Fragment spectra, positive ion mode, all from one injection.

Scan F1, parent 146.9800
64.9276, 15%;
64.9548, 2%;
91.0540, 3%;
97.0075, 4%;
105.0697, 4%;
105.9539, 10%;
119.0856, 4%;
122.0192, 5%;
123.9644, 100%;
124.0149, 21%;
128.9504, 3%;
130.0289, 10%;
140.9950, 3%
Likely inorganic or metal-containing ion. A better scan would help confirm this. tR 319 s.

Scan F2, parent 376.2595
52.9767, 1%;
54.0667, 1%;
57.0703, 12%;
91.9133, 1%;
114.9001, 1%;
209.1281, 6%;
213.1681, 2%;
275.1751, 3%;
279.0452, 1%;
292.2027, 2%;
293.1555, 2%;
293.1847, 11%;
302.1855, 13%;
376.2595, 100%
[M+H]+ of C21H33N3O3, probably CC(C)(C)C(=O)Nc1cc(NC(=O)C(C)(C)C)cc(NC(=O)C(C)(C)C)c1. tR 320 s.
Assigned peaks: 376.2595 C21H34N3O3+ precursor; 302.1855 C17H24N3O2+ (C4H10O lost); 292.2027 C16H26N3O2+ (piece *Nc1cc(NC(=O)C(C)(C)C)cc(NC(=O)C(C)(C)C)c1); 275.1751 C16H23N2O2+ (piece *c1cc(NC(=O)C(C)(C)C)cc(NC(=O)C(C)(C)C)c1); 209.1281 C11H17N2O2+ (C10H17NO lost); 57.0703 C4H9+ (piece *C(C)(C)C)
Ranked candidates for C21H33N3O3 [M+H]+: CC(C)(C)C(=O)Nc1cc(NC(=O)C(C)(C)C)cc(NC(=O)C(C)(C)C)c1, p=0.74; not listed, p=0.26

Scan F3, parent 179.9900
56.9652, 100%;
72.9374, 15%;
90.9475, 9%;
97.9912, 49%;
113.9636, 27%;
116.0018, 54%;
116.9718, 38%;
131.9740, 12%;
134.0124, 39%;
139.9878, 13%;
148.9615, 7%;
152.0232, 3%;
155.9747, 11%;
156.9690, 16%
Likely inorganic or metal-containing ion. tR 321 s.

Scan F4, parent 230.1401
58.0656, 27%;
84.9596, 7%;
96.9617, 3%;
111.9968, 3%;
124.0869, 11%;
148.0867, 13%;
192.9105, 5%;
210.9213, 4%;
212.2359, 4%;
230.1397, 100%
Ion C12H16N5+, likely [M+H]+ of C12H15N5; structure open. A better scan would help confirm this. tR 322 s.
Assigned peaks: 230.1397 C12H16N5+ precursor; 148.0867 C8H10N3+ (C4H6N2 lost); 124.0869 C6H10N3+ (C6H6N2 lost); 58.0656 C3H8N+ (C9H8N4 lost)

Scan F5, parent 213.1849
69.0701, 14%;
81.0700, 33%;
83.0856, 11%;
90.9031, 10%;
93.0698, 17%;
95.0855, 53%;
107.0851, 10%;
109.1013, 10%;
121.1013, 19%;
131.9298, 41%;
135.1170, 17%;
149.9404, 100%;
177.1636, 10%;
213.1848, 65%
Ion C13H25O2+, likely [M+H]+ of C13H24O2; structure open. tR 322 s.

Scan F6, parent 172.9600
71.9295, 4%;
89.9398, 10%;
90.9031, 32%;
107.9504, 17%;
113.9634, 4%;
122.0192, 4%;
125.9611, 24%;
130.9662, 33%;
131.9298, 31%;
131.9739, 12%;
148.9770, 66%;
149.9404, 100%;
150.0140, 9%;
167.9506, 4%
Likely inorganic or metal-containing ion. tR 324 s.

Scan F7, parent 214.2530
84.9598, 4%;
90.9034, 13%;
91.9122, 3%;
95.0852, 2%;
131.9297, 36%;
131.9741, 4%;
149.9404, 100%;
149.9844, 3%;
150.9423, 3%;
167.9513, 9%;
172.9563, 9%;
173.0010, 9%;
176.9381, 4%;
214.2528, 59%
Ion formula probably C14H32N+. Much of the strong signal is not assigned to this ion. tR 325 s.

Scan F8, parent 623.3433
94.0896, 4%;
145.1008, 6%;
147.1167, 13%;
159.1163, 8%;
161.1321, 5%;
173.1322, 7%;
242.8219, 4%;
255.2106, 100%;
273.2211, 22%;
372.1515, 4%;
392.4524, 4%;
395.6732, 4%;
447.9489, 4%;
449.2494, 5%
Ion C33H51O11+, likely [M+H]+ of C33H50O11; structure open. Likely class: Steroids and steroid derivatives. tR 326 s.
Assigned peaks: 273.2211 C19H29O+; 255.2106 C19H27+; 173.1322 C13H17+; 161.1321 C12H17+; 159.1163 C12H15+; 147.1167 C11H15+; 145.1008 C11H13+

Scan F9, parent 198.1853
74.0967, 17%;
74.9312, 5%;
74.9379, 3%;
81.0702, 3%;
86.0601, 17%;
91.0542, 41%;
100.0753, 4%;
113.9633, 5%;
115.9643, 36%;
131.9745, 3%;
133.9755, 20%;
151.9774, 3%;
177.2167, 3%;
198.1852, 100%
The ion is C12H24NO+. A better scan would help confirm this. tR 329 s.
Assigned peaks: 198.1852 C12H24NO+ precursor; 100.0753 C5H10NO+ (C7H14 lost); 91.0542 C7H7+ (C5H17NO lost); 86.0601 C4H8NO+ (C8H16 lost); 81.0702 C6H9+ (C6H15NO lost); 74.0967 C4H12N+ (C8H12O lost)

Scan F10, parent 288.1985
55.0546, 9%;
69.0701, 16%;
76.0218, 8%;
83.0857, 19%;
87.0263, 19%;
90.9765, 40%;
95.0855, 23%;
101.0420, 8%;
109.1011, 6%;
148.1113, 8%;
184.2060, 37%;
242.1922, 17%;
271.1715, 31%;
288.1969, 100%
Losses from the precursor: NH3 to 271.1715, CH2O2 to 242.1922. By mass alone: 109.1011 C8H13+, 95.0855 C7H11+, 83.0857 C6H11+, 69.0701 C5H9+, 55.0546 C4H7+. tR 329 s.

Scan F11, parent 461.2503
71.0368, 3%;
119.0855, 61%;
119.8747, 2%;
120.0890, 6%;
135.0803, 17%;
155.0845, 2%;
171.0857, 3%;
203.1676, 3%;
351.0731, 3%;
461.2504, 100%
Ion formula probably C24H38NaO7+. A better scan would help confirm this. tR 330 s.
Assigned peaks: 461.2504 C24H38NaO7+ precursor; 135.0803 C9H11O+; 119.0855 C9H11+

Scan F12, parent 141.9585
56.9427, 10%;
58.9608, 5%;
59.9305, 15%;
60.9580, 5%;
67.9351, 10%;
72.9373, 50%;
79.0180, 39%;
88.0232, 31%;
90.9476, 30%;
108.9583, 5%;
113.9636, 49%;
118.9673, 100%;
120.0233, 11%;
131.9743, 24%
Likely inorganic or metal-containing ion. tR 332 s.

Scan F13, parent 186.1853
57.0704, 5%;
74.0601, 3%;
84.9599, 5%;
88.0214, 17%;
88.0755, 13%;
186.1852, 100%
Ion C11H24NO+, likely [M+H]+ of C11H23NO; structure open. tR 332 s.
Assigned peaks: 186.1852 C11H24NO+ precursor; 88.0755 C4H10NO+ (C7H14 lost); 74.0601 C3H8NO+ (C8H16 lost); 57.0704 C4H9+ (C7H15NO lost)
Ranked candidates for C11H23NO [M+H]+: N-heptan-2-yl-2-methylpropanamide, CCCCCC(C)NC(=O)C(C)C, p=0.12; not listed, p=0.88

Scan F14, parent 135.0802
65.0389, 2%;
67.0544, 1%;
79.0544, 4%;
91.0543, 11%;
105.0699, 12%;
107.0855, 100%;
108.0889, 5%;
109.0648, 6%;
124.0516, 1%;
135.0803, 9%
Ion C9H11O+, likely [M+H]+ of C9H10O; structure open. Likely class: Benzene and substituted derivatives. tR 332 s.
Assigned peaks: 135.0803 C9H11O+ precursor; 109.0648 C7H9O+ (C2H2 lost); 107.0855 C8H11+ (CO lost); 105.0699 C8H9+ (CH2O lost); 91.0543 C7H7+ (C2H4O lost)
Ranked candidates for C9H10O [M+H]+: 3,4-Dimethylbenzaldehyde, Cc1ccc(C=O)cc1C, p=0.15; 2,4-Dimethylbenzaldehyde, Cc1ccc(C=O)c(C)c1, p=0.07; 3,5-Dimethylbenzaldehyde, Cc1cc(C)cc(C=O)c1, p=0.04; not listed, p=0.74

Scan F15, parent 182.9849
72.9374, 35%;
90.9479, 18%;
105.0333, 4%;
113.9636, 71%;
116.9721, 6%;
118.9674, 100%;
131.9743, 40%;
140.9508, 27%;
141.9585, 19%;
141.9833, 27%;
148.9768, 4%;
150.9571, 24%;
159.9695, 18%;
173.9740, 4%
Likely inorganic or metal-containing ion. tR 333 s.

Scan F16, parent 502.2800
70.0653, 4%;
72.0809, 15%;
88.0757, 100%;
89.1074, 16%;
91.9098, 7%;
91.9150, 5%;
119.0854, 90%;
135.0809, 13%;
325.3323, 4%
By mass alone: 135.0809 C9H11O+, 119.0854 C9H11+, 89.1074 C4H13N2+, 88.0757 C4H10NO+, 72.0809 C4H10N+. tR 334 s.

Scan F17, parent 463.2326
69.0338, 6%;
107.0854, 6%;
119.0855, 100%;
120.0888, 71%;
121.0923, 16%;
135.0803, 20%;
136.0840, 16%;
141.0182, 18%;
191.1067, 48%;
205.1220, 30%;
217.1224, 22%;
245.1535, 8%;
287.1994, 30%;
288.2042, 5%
Ion formula probably C25H35O8+. A better scan would help confirm this. tR 335 s.
Assigned peaks: 245.1535 C16H21O2+; 217.1224 C14H17O2+; 205.1220 C13H17O2+; 191.1067 C12H15O2+; 141.0182 C6H5O4+; 135.0803 C9H11O+; 119.0855 C9H11+; 107.0854 C8H11+; 69.0338 C4H5O+

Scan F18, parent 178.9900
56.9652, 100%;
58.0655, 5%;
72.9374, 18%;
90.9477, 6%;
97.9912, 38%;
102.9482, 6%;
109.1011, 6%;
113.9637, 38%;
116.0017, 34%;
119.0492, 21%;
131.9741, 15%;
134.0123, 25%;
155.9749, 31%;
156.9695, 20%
Likely inorganic or metal-containing ion. tR 336 s.

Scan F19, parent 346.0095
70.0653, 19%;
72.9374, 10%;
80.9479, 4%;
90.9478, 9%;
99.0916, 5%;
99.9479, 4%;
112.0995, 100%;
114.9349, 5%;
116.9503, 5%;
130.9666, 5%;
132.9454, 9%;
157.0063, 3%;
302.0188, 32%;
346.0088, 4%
Losses from the precursor: CO2 to 302.0188. By mass alone: 99.0916 C5H11N2+, 70.0653 C4H8N+. Often a marker: 70.0653 (proline immonium); isomers are possible. tR 339 s.

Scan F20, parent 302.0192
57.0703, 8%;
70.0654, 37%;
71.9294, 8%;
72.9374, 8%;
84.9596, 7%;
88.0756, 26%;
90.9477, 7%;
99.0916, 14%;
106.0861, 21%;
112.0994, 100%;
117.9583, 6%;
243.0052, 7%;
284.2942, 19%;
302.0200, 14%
Likely inorganic or metal-containing ion. A better scan would help confirm this. tR 339 s.

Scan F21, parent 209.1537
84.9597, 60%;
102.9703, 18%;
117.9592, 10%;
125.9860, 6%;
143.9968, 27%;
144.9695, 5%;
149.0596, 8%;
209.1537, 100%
Ion formula probably C13H21O2+. A better scan would help confirm this. Much of the strong signal is not assigned to this ion. tR 341 s.

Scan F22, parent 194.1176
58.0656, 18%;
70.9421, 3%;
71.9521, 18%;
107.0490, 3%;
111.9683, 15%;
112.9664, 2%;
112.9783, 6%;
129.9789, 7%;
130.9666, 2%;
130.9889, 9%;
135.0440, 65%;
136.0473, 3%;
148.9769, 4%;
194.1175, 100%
Ion C11H16NO2+, likely [M]+ of C11H16NO2; structure open. tR 343 s.
Assigned peaks: 194.1175 C11H16NO2+ precursor; 135.0440 C8H7O2+ (C3H9N lost); 107.0490 C7H7O+ (C4H9NO lost); 58.0656 C3H8N+ (C8H8O2 lost)
Ranked candidates for C11H16NO2 [M]+: (4-carboxyphenyl)methyl-trimethylazanium, C[N+](C)(C)Cc1ccc(C(=O)O)cc1, p=0.48; (3-carboxyphenyl)methyl-trimethylazanium, C[N+](C)(C)Cc1cccc(C(=O)O)c1, p=0.03; not listed, p=0.49

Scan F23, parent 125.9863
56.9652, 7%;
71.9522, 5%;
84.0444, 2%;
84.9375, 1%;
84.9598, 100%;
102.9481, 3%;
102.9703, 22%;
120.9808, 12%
Probably not a sample metabolite as such: calcium adduct ion, CaC3H4NO2+. tR 345 s.

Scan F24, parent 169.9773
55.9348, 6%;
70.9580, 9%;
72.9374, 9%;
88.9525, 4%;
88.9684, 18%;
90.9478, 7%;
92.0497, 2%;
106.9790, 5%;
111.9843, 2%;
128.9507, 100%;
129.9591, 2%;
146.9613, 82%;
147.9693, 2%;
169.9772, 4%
Likely inorganic or metal-containing ion. tR 348 s.

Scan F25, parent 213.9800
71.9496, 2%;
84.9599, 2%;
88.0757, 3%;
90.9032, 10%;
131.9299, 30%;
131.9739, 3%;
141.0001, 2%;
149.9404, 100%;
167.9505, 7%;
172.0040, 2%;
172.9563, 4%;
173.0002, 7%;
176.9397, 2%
Likely inorganic or metal-containing ion. tR 349 s.

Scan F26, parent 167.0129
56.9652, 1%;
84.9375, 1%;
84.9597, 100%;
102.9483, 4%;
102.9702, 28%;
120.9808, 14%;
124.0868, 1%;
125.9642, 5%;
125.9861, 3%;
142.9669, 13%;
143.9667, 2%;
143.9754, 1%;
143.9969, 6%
Likely inorganic or metal-containing ion. tR 350 s.

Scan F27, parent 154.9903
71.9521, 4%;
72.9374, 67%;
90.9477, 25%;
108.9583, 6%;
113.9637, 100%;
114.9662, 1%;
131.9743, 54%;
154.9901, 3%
Likely inorganic or metal-containing ion. tR 356 s.

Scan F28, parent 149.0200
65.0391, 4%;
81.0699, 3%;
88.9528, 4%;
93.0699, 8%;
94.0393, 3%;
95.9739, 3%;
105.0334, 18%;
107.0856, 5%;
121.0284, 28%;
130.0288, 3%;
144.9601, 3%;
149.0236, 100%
No annotation. tR 358 s.

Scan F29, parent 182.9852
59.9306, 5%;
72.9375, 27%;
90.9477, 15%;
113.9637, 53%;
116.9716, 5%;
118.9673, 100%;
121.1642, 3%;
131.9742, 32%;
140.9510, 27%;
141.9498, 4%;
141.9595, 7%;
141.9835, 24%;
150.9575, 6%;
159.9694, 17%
Likely inorganic or metal-containing ion. tR 363 s.

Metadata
Organism: Homo sapiens
Acquired on: Q Exactive
Method: C18 positive mode Q Exactive
Time: Visit1
Extract: methanol-water (4:1)
Material: blood plasma
Clinical group: sleep deprivation
Sampling clock time: 5:20
Project: ONR Primary - Human-Plasma
MassIVE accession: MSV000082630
